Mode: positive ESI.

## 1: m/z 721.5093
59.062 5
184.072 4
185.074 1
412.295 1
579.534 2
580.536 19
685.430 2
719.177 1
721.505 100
Best ion formula, uncertain: C44H70N2O4P+. Another ion of the same compound would help confirm this. Observed at 7.7 min.

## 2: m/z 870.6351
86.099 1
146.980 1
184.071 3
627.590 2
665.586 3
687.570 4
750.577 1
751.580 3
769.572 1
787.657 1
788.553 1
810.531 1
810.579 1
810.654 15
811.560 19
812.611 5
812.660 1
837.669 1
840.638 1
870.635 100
Likely formula C50H90NO7P ([M+Na]+, ion C50H90NNaO7P+). Class: Glycerophospholipids. Confidence 0.86. Observed at 7.8 min.
Annotated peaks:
- m/z 810.579 C47H82NNaO6P+ loss of C3H8O
- m/z 811.560 C47H81NaO7P+ loss of C3H9N
- m/z 812.611 C50H85O6P+•
- m/z 870.635 C50H90NNaO7P+ precursor

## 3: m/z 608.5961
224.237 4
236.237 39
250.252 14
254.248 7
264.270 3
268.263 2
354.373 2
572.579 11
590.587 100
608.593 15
A weak lead: Cer 39:1;O2, C39H77NO3, [M+H]+. Confidence 0.62. Observed at 8.3 min.
Annotated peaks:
- m/z 236.237 C16H30N+
- m/z 250.252 C17H32N+
- m/z 254.248 C16H32NO+
- m/z 572.579 C39H74NO+ loss of 2 H2O
- m/z 590.587 C39H76NO2+ loss of H2O
- m/z 608.593 C39H78NO3+ precursor

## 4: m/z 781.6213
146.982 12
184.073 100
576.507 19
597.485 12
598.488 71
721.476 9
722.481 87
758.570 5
Lipid SM 40:4;O2 (C45H85N2O6P, [M+H]+); chains and positions are not fixed. Observed at 6.3 min.

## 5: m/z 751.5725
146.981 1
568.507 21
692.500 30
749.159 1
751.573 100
Likely formula C41H81N2O6P ([M+Na]+, ion C41H81N2NaO6P+). Class: Sphingolipids. Confidence 0.90. Observed at 6.1 min.
Annotated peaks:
- m/z 692.500 C38H72NNaO6P+ loss of C3H9N
- m/z 751.573 C41H81N2NaO6P+ precursor

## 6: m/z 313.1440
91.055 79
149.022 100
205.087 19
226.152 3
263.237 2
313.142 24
[M+H]+ of C19H20O4; probably Benzyl butyl phthalate, CCCCOC(=O)c1ccccc1C(=O)OCc1ccccc1 or a near isomer. Class: Benzene and substituted derivatives. Confidence 0.81. Observed at 8.3 min.
Annotated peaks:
- m/z 91.055 C7H7+
- m/z 149.022 C8H5O3+
- m/z 205.087 C12H13O3+
- m/z 313.142 C19H21O4+ precursor
Possible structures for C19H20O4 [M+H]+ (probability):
- Benzyl butyl phthalate, CCCCOC(=O)c1ccccc1C(=O)OCc1ccccc1, p=0.45
- other, p=0.55

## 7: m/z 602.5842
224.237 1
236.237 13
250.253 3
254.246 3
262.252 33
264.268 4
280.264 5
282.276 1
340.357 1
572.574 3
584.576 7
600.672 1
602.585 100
A weak lead: Cer 40:2;O2, C40H77NO3, [M+H-H2O]+. Confidence 0.63. Observed at 8.1 min.
Annotated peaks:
- m/z 224.237 C15H30N+
- m/z 236.237 C16H30N+
- m/z 250.253 C17H32N+
- m/z 254.246 C16H32NO+
- m/z 262.252 C18H32N+
- m/z 264.268 C18H34N+
- m/z 280.264 C18H34NO+
- m/z 572.574 C39H74NO+ loss of CH2O
- m/z 584.576 C40H74NO+ loss of H2O
- m/z 602.585 C40H76NO2+ precursor

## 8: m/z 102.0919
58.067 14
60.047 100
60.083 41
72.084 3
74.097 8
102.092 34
Best ion formula, uncertain: C5H12NO+. Some main peaks are unassigned, so the spectrum may be mixed. Observed at 7.7 min.

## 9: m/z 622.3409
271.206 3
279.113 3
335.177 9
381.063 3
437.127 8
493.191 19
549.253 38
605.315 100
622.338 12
Likely Bis (2,4-di-tert-butylphenyl) pentaerythritol diphosphite, CC(C)(C)c1ccc(OP2OCC3(CO2)COP(Oc2ccc(C(C)(C)C)cc2C(C)(C)C)OC3)c(C(C)(C)C)c1 (C33H50O6P2, [M+NH4]+). Confidence 0.71. Observed at 7.3 min.
Annotated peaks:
- m/z 437.127 C21H27O6P2+
- m/z 493.191 C25H35O6P2+
- m/z 549.253 C29H43O6P2+ loss of C4H11N
- m/z 605.315 C33H51O6P2+ loss of NH3
- m/z 622.338 C33H54NO6P2+ precursor
Possible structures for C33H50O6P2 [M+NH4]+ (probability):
- Bis (2,4-di-tert-butylphenyl) pentaerythritol diphosphite, CC(C)(C)c1ccc(OP2OCC3(CO2)COP(Oc2ccc(C(C)(C)C)cc2C(C)(C)C)OC3)c(C(C)(C)C)c1, p=0.71
- other, p=0.29

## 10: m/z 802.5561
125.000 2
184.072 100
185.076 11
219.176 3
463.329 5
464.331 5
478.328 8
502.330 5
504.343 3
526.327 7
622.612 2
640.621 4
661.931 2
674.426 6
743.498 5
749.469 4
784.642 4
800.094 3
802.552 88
Best ion formula, uncertain: C43H81NO10P+. Observed at 6.5 min.
Annotated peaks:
- m/z 184.072 C5H15NO4P+
- m/z 464.331 C27H47NO3P+
- m/z 478.328 C24H49NO6P+
- m/z 502.330 C26H49NO6P+
- m/z 526.327 C28H49NO6P+
- m/z 802.552 C43H81NO10P+ precursor

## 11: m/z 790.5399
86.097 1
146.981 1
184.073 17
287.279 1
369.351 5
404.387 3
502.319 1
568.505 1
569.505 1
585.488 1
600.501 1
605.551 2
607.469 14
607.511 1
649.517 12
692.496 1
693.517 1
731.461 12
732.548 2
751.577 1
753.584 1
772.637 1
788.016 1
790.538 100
Neutral losses: C3H9N to 731.461, C2H8NO4P to 649.517. Observed at 6.1 min.

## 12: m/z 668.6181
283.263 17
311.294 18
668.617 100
Best ion formula, uncertain: C41H82NO5+. Observed at 7.4 min.
Annotated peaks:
- m/z 283.263 C18H35O2+
- m/z 311.294 C20H39O2+
- m/z 668.617 C41H82NO5+ precursor

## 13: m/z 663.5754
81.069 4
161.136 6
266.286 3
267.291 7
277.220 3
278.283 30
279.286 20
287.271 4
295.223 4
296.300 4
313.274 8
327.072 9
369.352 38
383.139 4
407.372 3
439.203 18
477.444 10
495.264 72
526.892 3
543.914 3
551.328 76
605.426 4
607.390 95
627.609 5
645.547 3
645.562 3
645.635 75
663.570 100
Best ion formula, uncertain: C45H75O3+. A better scan would help confirm this. Observed at 8.6 min.

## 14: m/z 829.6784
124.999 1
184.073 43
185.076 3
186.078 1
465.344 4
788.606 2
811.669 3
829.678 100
Best ion formula, uncertain: C47H94N2O7P+. Confidence 0.64. Observed at 7.0 min.
Annotated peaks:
- m/z 184.073 C5H15NO4P+
- m/z 465.344 C23H50N2O5P+
- m/z 811.669 C47H92N2O6P+ loss of H2O
- m/z 829.678 C47H94N2O7P+ precursor

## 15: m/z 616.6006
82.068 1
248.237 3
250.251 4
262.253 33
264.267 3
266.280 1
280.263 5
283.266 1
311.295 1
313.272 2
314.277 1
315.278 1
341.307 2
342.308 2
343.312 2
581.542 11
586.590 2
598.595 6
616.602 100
Probably Cer 41:2;O2, C41H79NO3, as [M+H-H2O]+. Confidence 0.82. Observed at 8.4 min.
Annotated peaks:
- m/z 248.237 C17H30N+
- m/z 250.251 C17H32N+
- m/z 262.253 C18H32N+
- m/z 264.267 C18H34N+
- m/z 280.263 C18H34NO+
- m/z 586.590 C40H76NO+ loss of CH2O
- m/z 598.595 C41H76NO+ loss of H2O
- m/z 616.602 C41H78NO2+ precursor

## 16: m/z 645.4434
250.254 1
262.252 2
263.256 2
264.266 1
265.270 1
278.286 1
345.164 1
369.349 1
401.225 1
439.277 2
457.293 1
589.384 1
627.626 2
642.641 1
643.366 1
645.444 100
Best ion formula, uncertain: C42H62O3P+. Another ion of the same compound would help confirm this. Observed at 8.7 min.

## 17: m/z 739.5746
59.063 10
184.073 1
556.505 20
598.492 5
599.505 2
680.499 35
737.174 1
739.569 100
Likely formula C40H81N2O6P ([M+Na]+, ion C40H81N2NaO6P+). Class: Sphingolipids. Confidence 0.87. Observed at 6.1 min.
Annotated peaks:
- m/z 680.499 C37H72NNaO6P+ loss of C3H9N
- m/z 739.569 C40H81N2NaO6P+ precursor

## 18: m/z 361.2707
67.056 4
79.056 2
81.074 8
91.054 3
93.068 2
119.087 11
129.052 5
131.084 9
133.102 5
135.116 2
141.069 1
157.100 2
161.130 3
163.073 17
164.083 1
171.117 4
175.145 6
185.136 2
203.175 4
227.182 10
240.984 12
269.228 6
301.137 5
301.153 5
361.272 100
Small ions: 135.116 C10H15+, 133.102 C10H13+, 91.054 C7H7+. Observed at 7.6 min.

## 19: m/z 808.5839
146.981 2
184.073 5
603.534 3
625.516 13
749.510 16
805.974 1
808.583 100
Best ion formula, uncertain: C44H84NNaO8P+. Class: Glycerophospholipids. Confidence 0.64. Observed at 7.1 min.
Annotated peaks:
- m/z 146.981 C2H5NaO4P+
- m/z 749.510 C41H75NaO8P+ loss of C3H9N
- m/z 808.583 C44H84NNaO8P+ precursor

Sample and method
Preparation in this study: Serum lipid extraction.
Sample metadata: run type: pooled QC; method: LC-QTOF positive mode
Project: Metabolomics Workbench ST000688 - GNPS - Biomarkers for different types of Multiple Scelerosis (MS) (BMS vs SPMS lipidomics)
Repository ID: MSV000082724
